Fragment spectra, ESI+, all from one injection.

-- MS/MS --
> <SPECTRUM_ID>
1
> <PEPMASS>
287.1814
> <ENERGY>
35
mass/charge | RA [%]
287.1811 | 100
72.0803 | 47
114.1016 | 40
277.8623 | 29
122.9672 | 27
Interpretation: Ion formula probably C11H23N6O3+. Another ion of the same compound would help confirm this. (p = 0.62). RT 8.7 min.
Assigned peaks: 72.0803: C4H10N+ | 114.1016: C5H12N3+ | 287.1811: precursor

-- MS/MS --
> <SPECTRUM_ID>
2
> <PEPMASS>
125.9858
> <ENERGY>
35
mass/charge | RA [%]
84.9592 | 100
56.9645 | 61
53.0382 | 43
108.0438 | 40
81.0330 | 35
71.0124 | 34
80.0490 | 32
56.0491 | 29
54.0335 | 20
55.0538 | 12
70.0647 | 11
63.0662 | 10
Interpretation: No confident formula. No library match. The spectrum may be mixed. RT 8.7 min.

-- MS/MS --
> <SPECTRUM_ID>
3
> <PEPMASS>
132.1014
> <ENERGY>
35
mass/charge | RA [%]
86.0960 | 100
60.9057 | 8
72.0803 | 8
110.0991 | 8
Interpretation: Ion C6H14NO2+, likely [M+H]+ of C6H13NO2; structure open. Class: Carboxylic acids and derivatives. (p = 0.87). RT 8.7 min.
Structure candidates for C6H13NO2 [M+H]+, most likely first: 30% Isoleucine, CCC(C)C(N)C(=O)O | 6% Leucine, CC(C)CC(N)C(=O)O | 64% other
Assigned peaks: 72.0803: C4H10N+ | 86.0960: C5H12N+

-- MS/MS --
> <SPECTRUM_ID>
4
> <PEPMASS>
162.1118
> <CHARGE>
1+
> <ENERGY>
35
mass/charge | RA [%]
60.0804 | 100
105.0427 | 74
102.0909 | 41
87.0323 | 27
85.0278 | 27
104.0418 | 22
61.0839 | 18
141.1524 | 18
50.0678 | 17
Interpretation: Ion formula C7H16NO3+; adduct and structure open. RT 8.7 min.

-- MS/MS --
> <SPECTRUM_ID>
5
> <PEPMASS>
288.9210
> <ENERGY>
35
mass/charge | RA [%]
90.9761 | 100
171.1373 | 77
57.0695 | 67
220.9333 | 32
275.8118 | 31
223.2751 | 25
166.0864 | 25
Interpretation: No confident formula. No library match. The spectrum may be mixed. RT 8.7 min.

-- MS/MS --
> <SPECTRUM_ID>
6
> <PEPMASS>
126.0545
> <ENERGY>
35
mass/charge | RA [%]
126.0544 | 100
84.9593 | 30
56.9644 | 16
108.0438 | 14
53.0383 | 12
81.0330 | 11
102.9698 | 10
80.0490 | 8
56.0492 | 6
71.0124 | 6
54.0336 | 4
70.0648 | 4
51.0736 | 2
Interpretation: Ion C6H8NO2+, likely [M+H]+ of C6H7NO2; structure open. (p = 0.79). RT 8.7 min.
Structure candidates for C6H7NO2 [M+H]+, most likely first: 7% 7-methyl-4H-1,4-oxazepin-5-one, CC1=CC(=O)NC=CO1 | 6% 2-methyl-4H-1,4-oxazepin-5-one, CC1=CNC(=O)C=CO1 | 4% Cc1occc(=O)c1N (in silico) | 3% 2-methyl-1,4-oxazepin-6-ol, CC1=CN=CC(O)=CO1 | 3% Cc1c(N)occc1=O (in silico) | 77% other
Assigned peaks: 53.0383: C4H5+ | 54.0336: C3H4N+ | 56.0492: C3H6N+ | 70.0648: C4H8N+ | 71.0124: C3H3O2+ | 80.0490: C5H6N+ | 81.0330: C5H5O+ | 108.0438: C6H6NO+ | 126.0544: precursor

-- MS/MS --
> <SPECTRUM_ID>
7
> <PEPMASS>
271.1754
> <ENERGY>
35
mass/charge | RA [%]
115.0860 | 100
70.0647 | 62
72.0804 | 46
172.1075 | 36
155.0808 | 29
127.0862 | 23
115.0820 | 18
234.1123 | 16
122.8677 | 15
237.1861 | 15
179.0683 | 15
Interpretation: Ion formula probably C12H23N4O3+. (p = 0.84). RT 8.7 min.
Structure candidates for C12H22N4O3 [M+H]+, most likely first: 12% CC(C)C(N)C(=O)N1CCCC1C(=O)NCC(N)=O (in silico) | 4% CC(C)C(N)C(=O)NCC(=O)N1CCCC1C(N)=O (in silico) | 84% other
Assigned peaks: 70.0647: C4H8N+ | 72.0804: C4H10N+ | 115.0860: C5H11N2O+ | 127.0862: C6H11N2O+ | 155.0808: C7H11N2O2+ | 172.1075: C7H14N3O2+

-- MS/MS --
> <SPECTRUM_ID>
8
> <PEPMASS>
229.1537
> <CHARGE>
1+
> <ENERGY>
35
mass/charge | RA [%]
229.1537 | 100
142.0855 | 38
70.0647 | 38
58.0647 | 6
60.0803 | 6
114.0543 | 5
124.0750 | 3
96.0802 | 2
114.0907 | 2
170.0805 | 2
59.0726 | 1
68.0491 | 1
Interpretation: [M]+ of C11H21N2O3, probably Tmap, CC(C(=O)N1CCCC1C(=O)[O-])[N+](C)(C)C. (p = 0.70). RT 8.7 min.
Structure candidates for C11H20N2O3 [M]+, most likely first: 70% Tmap, CC(C(=O)N1CCCC1C(=O)[O-])[N+](C)(C)C | 30% other
Assigned peaks: 58.0647: C3H8N+ | 60.0803: C3H10N+ protonated trimethylamine | 70.0647: C4H8N+ pyrrolinium (proline/pyrrolidine immonium) | 96.0802: C6H10N+ | 114.0543: C5H8NO2+ | 114.0907: C6H12NO+ | 124.0750: C7H10NO+ | 142.0855: C7H12NO2+ | 170.0805: C8H12NO3+ | 229.1537: precursor

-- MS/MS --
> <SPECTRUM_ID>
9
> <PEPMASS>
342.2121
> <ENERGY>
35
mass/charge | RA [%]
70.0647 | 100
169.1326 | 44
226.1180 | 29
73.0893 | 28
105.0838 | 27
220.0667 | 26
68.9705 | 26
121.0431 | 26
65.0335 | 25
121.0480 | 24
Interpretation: Ion C15H28N5O4+, likely [M+H]+ of C15H27N5O4; structure open. This scan alone may not settle the call. (p = 0.91). RT 8.7 min.
Assigned peaks: 70.0647: C4H8N+ | 121.0480: C4H9O4+ | 169.1326: C9H17N2O+ | 226.1180: C10H16N3O3+

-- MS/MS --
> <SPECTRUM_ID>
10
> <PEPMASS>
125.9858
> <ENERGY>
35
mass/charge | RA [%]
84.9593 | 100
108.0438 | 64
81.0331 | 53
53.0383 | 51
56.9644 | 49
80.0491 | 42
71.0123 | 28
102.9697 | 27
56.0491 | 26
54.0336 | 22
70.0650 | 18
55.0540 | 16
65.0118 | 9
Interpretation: No confident formula. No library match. The spectrum may be mixed. RT 8.7 min.

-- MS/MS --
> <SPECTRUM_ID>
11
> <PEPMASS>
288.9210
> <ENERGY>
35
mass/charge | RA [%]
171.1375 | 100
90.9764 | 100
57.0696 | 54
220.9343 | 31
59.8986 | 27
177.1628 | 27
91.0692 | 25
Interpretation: No confident formula. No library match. RT 8.7 min.

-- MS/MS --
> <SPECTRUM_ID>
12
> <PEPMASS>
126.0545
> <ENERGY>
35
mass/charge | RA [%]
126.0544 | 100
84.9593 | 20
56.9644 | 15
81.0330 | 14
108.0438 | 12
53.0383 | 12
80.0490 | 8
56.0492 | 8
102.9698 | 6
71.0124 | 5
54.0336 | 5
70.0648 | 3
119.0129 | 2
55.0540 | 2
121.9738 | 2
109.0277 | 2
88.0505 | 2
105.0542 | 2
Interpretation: Ion formula C6H8NO2+; adduct and structure open. Possibly formed in the source. (p = 0.98). RT 8.7 min.
Assigned peaks: 53.0383: C4H5+ | 54.0336: C3H4N+ | 55.0540: C4H7+ | 56.0492: C3H6N+ | 70.0648: C4H8N+ | 71.0124: C3H3O2+ | 80.0490: C5H6N+ | 81.0330: C5H5O+ | 108.0438: C6H6NO+ | 109.0277: C6H5O2+ | 126.0544: precursor

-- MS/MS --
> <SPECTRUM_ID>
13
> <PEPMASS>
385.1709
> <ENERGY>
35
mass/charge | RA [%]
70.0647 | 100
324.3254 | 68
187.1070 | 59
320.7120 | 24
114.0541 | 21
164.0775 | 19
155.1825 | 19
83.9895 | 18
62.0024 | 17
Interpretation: No confident formula. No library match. RT 8.7 min.

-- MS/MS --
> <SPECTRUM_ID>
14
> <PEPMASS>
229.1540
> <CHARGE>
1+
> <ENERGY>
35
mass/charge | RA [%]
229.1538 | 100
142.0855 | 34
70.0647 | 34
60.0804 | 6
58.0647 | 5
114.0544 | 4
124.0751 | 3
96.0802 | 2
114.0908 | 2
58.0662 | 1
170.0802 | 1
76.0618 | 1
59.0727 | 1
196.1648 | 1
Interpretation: [M]+ of C11H21N2O3, probably Tmap, CC(C(=O)N1CCCC1C(=O)[O-])[N+](C)(C)C. Class: Carboxylic acids and derivatives. (p = 0.70). RT 8.8 min.
Structure candidates for C11H20N2O3 [M]+, most likely first: 70% Tmap, CC(C(=O)N1CCCC1C(=O)[O-])[N+](C)(C)C | 30% other
Assigned peaks: 58.0647: C3H8N+ | 60.0804: C3H10N+ protonated trimethylamine | 70.0647: C4H8N+ pyrrolinium (proline/pyrrolidine immonium) | 96.0802: C6H10N+ | 114.0544: C5H8NO2+ | 114.0908: C6H12NO+ | 124.0751: C7H10NO+ | 142.0855: C7H12NO2+ | 229.1538: precursor

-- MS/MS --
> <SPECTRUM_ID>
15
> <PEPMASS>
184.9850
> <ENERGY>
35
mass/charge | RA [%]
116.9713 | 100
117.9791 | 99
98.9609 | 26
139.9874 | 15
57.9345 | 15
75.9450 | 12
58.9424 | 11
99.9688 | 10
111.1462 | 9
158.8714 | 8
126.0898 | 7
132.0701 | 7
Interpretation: Likely inorganic or metal-containing ion. (p = 0.80). RT 8.8 min.

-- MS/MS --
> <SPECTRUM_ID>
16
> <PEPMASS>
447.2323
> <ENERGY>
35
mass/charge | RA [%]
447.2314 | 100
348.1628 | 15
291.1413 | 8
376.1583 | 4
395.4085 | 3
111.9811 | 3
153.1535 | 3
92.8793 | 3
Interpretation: Ion C19H32N6NaO5+, likely [M+Na]+ of C19H32N6O5; structure open. Another ion of the same compound would help confirm this. (p = 0.74). RT 8.8 min.
Assigned peaks: 291.1413: C12H20N4NaO3+ | 348.1628: C14H23N5NaO4+ | 376.1583: C15H23N5NaO5+ | 447.2314: precursor

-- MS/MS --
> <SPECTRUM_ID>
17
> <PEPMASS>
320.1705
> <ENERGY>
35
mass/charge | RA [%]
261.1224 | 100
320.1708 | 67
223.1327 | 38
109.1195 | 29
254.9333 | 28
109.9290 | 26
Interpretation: Ion formula C15H22N5O3+; adduct and structure open. This scan alone may not settle the call. RT 8.8 min.

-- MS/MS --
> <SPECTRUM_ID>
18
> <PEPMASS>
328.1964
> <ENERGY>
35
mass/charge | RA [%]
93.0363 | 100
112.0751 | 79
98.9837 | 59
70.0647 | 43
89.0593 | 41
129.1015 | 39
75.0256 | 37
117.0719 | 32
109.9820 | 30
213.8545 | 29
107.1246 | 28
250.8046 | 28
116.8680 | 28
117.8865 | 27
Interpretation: Ion formula probably C14H26N5O4+. This scan alone may not settle the call. Some main peaks are unassigned, so the spectrum may be mixed. The spectrum may be mixed. RT 8.8 min.

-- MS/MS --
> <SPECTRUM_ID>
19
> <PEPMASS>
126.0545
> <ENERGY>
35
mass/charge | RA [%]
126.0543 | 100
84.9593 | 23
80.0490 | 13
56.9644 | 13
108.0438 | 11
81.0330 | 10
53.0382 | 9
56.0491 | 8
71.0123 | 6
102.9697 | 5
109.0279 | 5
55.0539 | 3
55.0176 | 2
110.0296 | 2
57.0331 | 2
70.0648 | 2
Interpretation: Ion formula C6H8NO2+; adduct and structure open. Possibly formed in the source. (p = 1.00). RT 8.8 min.
Assigned peaks: 53.0382: C4H5+ | 55.0176: C3H3O+ | 55.0539: C4H7+ | 56.0491: C3H6N+ | 57.0331: C3H5O+ | 70.0648: C4H8N+ | 71.0123: C3H3O2+ | 80.0490: C5H6N+ | 81.0330: C5H5O+ | 108.0438: C6H6NO+ | 109.0279: C6H5O2+ | 126.0543: precursor

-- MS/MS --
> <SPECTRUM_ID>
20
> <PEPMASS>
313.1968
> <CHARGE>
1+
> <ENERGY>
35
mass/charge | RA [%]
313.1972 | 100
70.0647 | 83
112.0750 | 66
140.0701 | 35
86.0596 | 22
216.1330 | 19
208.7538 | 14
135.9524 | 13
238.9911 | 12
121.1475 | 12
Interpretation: No confident formula. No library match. RT 8.8 min.

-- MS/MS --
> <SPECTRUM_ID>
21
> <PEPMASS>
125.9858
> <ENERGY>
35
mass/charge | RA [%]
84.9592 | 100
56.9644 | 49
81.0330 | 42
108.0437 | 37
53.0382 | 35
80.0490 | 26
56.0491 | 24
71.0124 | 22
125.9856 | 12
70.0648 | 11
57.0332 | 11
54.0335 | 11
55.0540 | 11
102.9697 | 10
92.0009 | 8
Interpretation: No confident formula. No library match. The spectrum may be mixed. RT 8.8 min.

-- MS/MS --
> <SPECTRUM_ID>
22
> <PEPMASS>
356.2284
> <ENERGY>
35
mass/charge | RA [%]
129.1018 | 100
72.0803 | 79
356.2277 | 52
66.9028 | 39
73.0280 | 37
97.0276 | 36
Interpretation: Ion formula probably C16H30N5O4+. Another ion of the same compound would help confirm this. (p = 0.89). RT 8.8 min.
Assigned peaks: 72.0803: C4H10N+ | 73.0280: C3H5O2+ | 97.0276: C5H5O2+ | 129.1018: C6H13N2O+ | 356.2277: precursor

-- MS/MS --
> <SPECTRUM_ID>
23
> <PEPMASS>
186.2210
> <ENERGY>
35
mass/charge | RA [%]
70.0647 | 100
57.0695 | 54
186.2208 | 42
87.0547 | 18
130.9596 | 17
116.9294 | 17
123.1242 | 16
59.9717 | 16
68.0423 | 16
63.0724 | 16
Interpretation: Ion formula C12H28N+; adduct and structure open. The spectrum may be mixed. RT 8.8 min.

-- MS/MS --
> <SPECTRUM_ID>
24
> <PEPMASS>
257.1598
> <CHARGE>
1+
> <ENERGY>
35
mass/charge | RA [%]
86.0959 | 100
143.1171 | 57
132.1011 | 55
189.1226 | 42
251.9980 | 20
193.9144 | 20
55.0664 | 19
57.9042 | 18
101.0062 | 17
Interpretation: Ion C11H21N4O3+, likely [M+H]+ of C11H20N4O3; structure open. This scan alone may not settle the call. (p = 0.92). RT 8.8 min.
Assigned peaks: 86.0959: C5H12N+ | 132.1011: C6H14NO2+ | 143.1171: C7H15N2O+ | 189.1226: C8H17N2O3+

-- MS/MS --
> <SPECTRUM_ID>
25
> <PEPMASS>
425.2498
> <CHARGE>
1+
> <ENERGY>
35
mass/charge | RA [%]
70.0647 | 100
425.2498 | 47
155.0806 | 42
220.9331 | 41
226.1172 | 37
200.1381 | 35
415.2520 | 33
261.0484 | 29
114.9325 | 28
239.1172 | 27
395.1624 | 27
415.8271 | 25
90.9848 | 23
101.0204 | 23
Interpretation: Ion formula C19H33N6O5+; adduct and structure open. This scan alone may not settle the call. RT 8.8 min.

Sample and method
Acquired on: Obitrap ID-X Tribrid
Run type: pooled QC
Method: HILIC, positive ESI, metabolomics
Run details: material: Bone
Study: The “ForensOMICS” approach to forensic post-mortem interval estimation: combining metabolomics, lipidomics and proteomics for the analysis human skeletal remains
